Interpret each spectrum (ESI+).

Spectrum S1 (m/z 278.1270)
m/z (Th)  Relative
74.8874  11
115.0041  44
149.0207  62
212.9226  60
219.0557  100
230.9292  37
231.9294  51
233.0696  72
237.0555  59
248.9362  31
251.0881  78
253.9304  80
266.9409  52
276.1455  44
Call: Precursor loses C2H7N to 233.0696, C3H9N to 219.0557. No confident formula. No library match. Retention 0.8 min.

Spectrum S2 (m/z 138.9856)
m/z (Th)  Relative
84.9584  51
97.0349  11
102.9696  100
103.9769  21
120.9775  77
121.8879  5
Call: Reads as inorganic or metal-containing ion. This scan alone may not settle the call. Retention 1.0 min.

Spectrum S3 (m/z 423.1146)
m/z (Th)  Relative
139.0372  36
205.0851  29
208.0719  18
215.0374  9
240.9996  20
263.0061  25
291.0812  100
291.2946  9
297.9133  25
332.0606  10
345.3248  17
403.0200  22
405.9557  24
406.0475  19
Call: Ranked ion formulas (unconfirmed): C17H19N4O9+ (score 0.15, explains 63%). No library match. Retention 2.0 min.

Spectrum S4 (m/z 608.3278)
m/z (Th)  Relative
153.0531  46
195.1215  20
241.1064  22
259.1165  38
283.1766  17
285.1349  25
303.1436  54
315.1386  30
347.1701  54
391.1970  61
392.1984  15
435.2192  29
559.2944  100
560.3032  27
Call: Ranked ion formulas (unconfirmed): C28H50NO13+ (score 0.14, explains 96%). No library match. Retention 2.6 min.

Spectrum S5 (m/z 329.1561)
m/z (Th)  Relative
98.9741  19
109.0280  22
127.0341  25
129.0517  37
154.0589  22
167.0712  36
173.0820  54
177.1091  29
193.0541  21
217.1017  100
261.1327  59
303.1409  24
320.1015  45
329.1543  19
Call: No confident formula. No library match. Retention 2.7 min.

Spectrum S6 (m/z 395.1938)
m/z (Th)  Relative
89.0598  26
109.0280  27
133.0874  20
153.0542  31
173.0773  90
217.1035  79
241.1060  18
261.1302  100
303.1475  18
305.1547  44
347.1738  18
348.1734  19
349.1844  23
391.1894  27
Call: By mass alone: 89.0598 C4H9O2+. Often a marker: 89.0598 (polyethylene glycol unit); isomers are possible. No confident formula. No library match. Retention 3.0 min.

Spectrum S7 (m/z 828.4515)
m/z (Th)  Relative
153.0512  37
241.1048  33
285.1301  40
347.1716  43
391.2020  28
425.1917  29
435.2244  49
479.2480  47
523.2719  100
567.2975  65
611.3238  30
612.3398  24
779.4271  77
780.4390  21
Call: No confident formula. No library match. Retention 3.0 min.

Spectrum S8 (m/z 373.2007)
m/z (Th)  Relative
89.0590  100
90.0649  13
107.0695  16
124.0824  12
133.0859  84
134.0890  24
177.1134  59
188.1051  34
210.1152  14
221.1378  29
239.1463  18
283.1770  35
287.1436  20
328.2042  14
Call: By mass alone: 107.0695 C4H11O3+, 89.0590 C4H9O2+. Often a marker: 89.0590 (polyethylene glycol unit); isomers are possible. No confident formula. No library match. Retention 3.2 min.

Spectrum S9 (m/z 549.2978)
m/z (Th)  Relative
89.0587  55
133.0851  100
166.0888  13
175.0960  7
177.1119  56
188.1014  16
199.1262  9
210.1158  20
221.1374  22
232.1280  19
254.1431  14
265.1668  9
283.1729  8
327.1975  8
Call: By mass alone: 89.0587 C4H9O2+. Often a marker: 89.0587 (polyethylene glycol unit); isomers are possible. No confident formula. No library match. Retention 3.5 min.

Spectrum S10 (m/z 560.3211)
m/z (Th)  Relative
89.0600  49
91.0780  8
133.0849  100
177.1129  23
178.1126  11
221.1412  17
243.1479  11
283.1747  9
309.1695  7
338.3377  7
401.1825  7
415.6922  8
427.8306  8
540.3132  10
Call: Precursor loses HF to 540.3132. By mass alone: 89.0600 C4H9O2+. Often a marker: 89.0600 (polyethylene glycol unit); isomers are possible. No confident formula. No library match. Retention 3.6 min.

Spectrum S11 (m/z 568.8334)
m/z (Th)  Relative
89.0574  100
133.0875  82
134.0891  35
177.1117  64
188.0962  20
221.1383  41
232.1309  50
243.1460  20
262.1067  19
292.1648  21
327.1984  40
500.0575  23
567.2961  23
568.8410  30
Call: No confident formula. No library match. Retention 3.6 min.

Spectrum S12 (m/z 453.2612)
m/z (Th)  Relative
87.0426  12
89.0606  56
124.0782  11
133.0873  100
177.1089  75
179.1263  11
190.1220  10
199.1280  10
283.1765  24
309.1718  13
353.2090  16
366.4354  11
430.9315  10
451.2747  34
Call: By mass alone: 89.0606 C4H9O2+, 87.0426 C4H7O2+. Often a marker: 89.0606 (polyethylene glycol unit); isomers are possible. No confident formula. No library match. Retention 3.7 min.

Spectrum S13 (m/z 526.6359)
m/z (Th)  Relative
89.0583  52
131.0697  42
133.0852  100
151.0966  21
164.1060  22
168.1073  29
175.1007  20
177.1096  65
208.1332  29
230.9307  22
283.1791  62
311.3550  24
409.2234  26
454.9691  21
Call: By mass alone: 89.0583 C4H9O2+. Often a marker: 89.0583 (polyethylene glycol unit); isomers are possible. No confident formula. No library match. Retention 3.8 min.

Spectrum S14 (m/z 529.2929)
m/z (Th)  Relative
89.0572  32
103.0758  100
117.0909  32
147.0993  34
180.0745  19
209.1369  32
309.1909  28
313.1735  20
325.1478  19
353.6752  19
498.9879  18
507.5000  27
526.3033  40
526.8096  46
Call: No confident formula. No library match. Retention 4.3 min.

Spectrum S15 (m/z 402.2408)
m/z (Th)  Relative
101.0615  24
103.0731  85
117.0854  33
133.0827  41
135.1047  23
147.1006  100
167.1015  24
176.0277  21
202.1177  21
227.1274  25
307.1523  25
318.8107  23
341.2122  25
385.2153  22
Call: Precursor loses NH3 to 385.2153. By mass alone: 101.0615 C5H9O2+. No confident formula. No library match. Retention 4.4 min.

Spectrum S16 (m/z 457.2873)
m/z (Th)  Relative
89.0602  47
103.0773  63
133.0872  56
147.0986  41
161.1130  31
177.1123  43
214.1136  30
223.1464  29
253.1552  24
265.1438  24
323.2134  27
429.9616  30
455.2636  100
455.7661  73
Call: By mass alone: 103.0773 C5H11O2+, 89.0602 C4H9O2+. Often a marker: 89.0602 (polyethylene glycol unit); isomers are possible. No confident formula. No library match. Retention 4.5 min.

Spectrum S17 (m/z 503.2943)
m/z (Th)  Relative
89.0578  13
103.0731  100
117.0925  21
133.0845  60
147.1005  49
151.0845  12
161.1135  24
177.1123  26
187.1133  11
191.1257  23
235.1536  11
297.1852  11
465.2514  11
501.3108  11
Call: No confident formula. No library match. Retention 4.5 min.

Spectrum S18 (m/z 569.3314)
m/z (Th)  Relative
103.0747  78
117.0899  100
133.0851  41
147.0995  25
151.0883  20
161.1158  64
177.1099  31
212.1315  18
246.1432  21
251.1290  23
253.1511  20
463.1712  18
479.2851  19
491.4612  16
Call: No confident formula. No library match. Retention 4.5 min.

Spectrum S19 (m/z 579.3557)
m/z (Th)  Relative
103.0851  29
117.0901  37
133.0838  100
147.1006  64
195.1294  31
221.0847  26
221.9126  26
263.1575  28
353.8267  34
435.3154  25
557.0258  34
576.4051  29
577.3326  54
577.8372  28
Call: By mass alone: 103.0851 C4H11N2O+. No confident formula. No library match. Retention 4.6 min.

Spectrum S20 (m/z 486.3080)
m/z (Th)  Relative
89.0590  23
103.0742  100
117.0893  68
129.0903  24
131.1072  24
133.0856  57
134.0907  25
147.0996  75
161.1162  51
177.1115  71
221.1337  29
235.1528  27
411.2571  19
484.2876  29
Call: By mass alone: 89.0590 C4H9O2+. Often a marker: 89.0590 (polyethylene glycol unit); isomers are possible. No confident formula. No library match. Retention 4.7 min.

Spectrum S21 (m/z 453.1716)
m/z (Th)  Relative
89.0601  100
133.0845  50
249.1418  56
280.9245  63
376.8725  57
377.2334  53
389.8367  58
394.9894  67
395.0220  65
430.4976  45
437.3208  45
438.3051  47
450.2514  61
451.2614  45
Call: By mass alone: 89.0601 C4H9O2+. Often a marker: 89.0601 (polyethylene glycol unit); isomers are possible. No confident formula. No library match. Retention 5.0 min.

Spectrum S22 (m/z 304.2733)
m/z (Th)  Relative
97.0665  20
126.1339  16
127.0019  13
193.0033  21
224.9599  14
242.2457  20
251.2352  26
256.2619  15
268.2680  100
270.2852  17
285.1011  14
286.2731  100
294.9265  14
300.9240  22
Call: Precursor loses H2S to 270.2852. By mass alone: 97.0665 C6H9O+. No confident formula. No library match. Retention 5.0 min.

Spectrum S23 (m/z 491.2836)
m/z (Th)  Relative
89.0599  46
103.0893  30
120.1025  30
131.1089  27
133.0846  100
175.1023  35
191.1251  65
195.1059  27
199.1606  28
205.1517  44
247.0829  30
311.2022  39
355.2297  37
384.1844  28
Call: By mass alone: 120.1025 C5H14NO2+, 89.0599 C4H9O2+. Often a marker: 89.0599 (polyethylene glycol unit); isomers are possible. No confident formula. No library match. Retention 5.2 min.

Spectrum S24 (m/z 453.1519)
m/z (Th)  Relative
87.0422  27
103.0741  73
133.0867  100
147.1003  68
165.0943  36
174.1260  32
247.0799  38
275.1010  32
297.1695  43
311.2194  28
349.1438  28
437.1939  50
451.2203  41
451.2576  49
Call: Ranked ion formulas (unconfirmed): C20H25N2O10+ (score 0.10, explains 58%). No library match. Retention 5.2 min.

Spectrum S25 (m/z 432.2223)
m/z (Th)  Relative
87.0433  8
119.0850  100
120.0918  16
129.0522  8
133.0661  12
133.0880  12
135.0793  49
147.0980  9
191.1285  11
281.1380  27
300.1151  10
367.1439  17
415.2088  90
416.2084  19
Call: By mass alone: 87.0433 C4H7O2+. No confident formula. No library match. Retention 5.2 min.

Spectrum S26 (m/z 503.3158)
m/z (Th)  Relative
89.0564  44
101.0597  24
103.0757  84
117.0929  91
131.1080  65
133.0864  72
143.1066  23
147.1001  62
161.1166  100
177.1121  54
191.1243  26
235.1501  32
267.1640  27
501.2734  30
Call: Ion formula probably C26H48O7P+. Another ion of the same compound would help confirm this. Retention 5.6 min.
Peak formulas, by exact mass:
- m/z 235.1501 C18H19+
- m/z 161.1166 C8H17O3+
- m/z 147.1001 C7H15O3+
- m/z 143.1066 C8H15O2+
- m/z 131.1080 C7H15O2+
- m/z 117.0929 C6H13O2+
- m/z 103.0757 C5H11O2+
- m/z 101.0597 C5H9O2+

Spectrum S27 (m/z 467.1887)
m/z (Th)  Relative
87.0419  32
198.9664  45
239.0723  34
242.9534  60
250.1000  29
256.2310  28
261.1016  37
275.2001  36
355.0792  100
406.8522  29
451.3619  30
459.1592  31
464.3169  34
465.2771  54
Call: No confident formula. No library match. Retention 6.3 min.

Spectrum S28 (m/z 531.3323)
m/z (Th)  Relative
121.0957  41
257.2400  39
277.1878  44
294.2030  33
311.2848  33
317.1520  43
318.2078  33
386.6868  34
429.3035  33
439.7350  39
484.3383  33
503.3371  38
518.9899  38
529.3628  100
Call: Precursor loses CO to 503.3371. By mass alone: 121.0957 C4H13N2O2+. No confident formula. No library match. Retention 6.3 min.

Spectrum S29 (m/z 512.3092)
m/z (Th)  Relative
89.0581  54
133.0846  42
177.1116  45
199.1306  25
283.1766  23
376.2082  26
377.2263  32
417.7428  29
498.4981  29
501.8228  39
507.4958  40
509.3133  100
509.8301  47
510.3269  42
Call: By mass alone: 89.0581 C4H9O2+. Often a marker: 89.0581 (polyethylene glycol unit); isomers are possible. No confident formula. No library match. Retention 6.5 min.

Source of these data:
Organism: Homo sapiens
Acquired on: maXis
Preparation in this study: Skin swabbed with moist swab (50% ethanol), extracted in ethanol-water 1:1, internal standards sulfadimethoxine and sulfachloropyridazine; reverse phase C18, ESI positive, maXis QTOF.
Material: facial skin swab
Extract: ethanol-water 1:1
Method: C18 reverse phase, ESI positive, maXis
Clinical group: healthy
Study: Shiseido skin samples
Repository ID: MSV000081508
